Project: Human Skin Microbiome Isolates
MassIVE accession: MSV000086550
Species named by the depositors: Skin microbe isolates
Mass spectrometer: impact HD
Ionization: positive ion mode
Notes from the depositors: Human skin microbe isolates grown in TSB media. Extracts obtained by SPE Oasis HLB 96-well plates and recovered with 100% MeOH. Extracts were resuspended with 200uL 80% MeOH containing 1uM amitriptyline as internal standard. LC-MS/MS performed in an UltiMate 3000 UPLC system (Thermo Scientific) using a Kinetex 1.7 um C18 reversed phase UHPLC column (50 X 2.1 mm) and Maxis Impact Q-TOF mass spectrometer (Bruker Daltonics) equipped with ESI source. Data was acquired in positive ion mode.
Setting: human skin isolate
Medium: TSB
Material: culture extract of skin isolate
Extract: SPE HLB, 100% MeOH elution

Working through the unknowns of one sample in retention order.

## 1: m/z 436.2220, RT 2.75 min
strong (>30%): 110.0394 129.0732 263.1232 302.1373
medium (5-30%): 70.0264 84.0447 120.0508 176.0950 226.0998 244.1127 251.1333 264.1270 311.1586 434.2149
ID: Small ions: 84.0447 C4H6NO+. Commonly read as 84.0447 (glutamate or glutamine fragment), though other structures fit. No confident formula. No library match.

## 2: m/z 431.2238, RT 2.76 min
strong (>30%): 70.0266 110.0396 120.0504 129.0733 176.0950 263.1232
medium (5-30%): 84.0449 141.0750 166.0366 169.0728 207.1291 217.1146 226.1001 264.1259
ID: Small ions: 84.0449 C4H6NO+. Commonly read as 84.0449 (glutamate or glutamine fragment), though other structures fit. No confident formula. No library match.

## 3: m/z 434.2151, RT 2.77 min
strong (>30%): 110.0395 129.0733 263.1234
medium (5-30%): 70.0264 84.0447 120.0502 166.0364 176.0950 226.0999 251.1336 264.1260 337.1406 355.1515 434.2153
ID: Small ions: 84.0447 C4H6NO+. No confident formula. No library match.

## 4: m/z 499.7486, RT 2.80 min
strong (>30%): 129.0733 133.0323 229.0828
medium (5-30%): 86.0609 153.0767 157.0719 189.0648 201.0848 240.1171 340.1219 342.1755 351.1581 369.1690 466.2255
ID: Small ions: 153.0767 C6H9N4O+. No confident formula. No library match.

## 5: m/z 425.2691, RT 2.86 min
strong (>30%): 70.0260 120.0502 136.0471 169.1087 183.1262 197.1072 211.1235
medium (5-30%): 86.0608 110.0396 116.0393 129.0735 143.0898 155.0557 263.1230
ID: Small ions: 169.1087 C7H13N4O+. No confident formula. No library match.

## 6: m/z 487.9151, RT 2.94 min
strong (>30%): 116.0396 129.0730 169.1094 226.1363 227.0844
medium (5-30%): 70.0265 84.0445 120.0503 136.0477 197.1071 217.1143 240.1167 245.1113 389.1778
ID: Small ions: 84.0445 C4H6NO+. Commonly read as 84.0445 (glutamate or glutamine fragment), though other structures fit. No confident formula. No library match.

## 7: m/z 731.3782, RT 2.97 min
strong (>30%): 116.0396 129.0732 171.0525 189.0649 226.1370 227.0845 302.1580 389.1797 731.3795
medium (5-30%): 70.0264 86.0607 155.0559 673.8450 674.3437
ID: No confident formula. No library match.

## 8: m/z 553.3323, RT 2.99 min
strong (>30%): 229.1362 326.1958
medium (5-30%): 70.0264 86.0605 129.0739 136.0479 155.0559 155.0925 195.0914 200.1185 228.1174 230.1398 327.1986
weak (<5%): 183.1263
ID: Small ions: 155.0925 C6H11N4O+, 86.0605 C4H8NO+. No confident formula. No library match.

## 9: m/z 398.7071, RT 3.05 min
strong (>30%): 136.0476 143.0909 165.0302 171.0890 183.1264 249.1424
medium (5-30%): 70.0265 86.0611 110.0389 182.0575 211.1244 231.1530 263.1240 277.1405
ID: No confident formula. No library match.

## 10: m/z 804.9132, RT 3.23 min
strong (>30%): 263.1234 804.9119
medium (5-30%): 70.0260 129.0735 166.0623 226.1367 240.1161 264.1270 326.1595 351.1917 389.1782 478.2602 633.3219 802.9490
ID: No confident formula. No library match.

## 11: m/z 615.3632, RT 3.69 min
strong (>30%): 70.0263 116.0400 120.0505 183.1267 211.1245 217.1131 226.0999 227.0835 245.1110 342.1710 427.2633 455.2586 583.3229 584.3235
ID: No confident formula. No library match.

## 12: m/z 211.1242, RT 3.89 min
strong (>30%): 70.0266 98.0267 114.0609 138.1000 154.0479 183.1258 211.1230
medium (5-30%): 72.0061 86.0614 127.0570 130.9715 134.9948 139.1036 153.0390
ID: No confident formula. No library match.

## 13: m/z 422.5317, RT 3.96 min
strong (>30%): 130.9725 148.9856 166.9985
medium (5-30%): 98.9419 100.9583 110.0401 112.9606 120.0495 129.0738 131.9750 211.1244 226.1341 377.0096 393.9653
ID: Reads as inorganic or metal-containing ion.

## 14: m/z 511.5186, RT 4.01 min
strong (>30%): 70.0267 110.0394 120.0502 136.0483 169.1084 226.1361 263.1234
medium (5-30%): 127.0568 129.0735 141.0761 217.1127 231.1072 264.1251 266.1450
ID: Small ions: 169.1084 C7H13N4O+. No confident formula. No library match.

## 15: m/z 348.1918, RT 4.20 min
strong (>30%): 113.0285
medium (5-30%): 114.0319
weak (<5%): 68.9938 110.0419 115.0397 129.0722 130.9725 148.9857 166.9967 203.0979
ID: Tentative composition C18H26N3O4+. This ion alone may not settle the call. Much of the strong signal is not assigned to this ion.
